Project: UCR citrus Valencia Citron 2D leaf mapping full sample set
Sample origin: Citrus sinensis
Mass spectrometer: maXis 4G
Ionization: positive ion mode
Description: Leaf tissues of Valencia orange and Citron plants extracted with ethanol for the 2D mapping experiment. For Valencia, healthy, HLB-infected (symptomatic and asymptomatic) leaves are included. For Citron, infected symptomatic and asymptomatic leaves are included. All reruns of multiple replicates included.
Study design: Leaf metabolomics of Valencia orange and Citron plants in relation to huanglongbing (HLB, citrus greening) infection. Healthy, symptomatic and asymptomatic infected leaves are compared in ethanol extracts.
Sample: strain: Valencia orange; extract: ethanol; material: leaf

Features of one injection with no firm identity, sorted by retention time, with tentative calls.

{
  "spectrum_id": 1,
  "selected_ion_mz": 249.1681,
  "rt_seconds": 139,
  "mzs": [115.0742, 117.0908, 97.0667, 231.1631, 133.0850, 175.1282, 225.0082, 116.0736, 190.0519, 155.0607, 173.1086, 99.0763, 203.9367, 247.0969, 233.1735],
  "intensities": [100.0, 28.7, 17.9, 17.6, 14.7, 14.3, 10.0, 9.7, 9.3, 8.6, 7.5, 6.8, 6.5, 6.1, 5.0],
  "ann": ["C6H11O2+", "C6H13O2+", "", "", "C6H13O3+", "", "", "", "", "", "", "", "", "", ""]
}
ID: Ion C12H25O5+, likely [M+H]+ of C12H24O5; structure open. (p = 0.84)

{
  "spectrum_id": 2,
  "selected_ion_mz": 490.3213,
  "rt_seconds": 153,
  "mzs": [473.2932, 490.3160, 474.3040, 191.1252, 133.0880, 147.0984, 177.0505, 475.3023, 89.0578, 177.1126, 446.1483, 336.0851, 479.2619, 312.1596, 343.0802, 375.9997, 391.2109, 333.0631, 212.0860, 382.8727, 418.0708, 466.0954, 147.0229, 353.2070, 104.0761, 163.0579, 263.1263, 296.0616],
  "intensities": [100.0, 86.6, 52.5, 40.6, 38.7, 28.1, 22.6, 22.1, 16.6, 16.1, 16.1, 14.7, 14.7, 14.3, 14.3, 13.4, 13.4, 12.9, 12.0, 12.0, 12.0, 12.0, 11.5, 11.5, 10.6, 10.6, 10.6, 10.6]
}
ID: Losses from the precursor: NH3 to 473.2932. Formula: undetermined. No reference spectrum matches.

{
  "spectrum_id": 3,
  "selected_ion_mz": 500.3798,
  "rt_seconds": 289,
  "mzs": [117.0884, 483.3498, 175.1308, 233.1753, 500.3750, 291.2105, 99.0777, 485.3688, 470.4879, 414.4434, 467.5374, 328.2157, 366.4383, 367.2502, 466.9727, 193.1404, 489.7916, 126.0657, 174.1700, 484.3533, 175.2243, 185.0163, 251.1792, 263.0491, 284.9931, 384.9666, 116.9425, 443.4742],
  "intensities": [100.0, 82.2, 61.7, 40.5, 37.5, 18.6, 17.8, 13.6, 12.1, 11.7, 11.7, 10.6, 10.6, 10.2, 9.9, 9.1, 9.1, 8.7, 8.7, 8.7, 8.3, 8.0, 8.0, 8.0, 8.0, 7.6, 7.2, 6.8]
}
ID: Best ion formula, uncertain: C24H54NO9+. Much of the strong signal is not assigned to this ion.

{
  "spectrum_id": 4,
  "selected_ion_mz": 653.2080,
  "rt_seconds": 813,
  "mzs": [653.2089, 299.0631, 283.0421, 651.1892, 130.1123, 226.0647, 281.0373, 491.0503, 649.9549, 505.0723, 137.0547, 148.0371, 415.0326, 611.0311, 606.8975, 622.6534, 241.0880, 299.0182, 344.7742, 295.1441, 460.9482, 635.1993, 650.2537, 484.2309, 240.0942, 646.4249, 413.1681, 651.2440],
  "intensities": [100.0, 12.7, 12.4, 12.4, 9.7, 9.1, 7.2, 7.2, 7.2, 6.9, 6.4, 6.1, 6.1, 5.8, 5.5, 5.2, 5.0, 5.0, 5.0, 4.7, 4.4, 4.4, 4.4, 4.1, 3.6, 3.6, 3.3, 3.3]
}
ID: Losses from the precursor: H2O to 635.1993. Formula candidates: C31H33N4O12+ (68% of fragment height). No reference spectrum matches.

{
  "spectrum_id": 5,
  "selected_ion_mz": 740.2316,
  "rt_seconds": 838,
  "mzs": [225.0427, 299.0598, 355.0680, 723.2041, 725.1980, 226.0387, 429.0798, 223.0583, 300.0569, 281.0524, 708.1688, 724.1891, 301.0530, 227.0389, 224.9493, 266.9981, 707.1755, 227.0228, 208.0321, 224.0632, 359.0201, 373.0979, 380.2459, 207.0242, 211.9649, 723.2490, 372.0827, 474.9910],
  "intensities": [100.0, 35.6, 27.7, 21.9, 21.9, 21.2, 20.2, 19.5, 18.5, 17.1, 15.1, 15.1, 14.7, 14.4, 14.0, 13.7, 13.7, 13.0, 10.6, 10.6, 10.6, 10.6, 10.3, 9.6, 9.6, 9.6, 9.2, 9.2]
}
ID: Losses from the precursor: NH3 to 723.2041. Formula: undetermined. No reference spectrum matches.

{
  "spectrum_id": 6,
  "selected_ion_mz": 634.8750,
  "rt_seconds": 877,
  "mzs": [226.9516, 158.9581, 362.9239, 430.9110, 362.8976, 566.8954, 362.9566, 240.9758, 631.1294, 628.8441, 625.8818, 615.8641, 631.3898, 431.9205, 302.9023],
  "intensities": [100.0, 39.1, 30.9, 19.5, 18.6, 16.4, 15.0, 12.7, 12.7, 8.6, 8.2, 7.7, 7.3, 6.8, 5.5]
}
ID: Reads as inorganic or metal-containing ion. (p = 0.80)
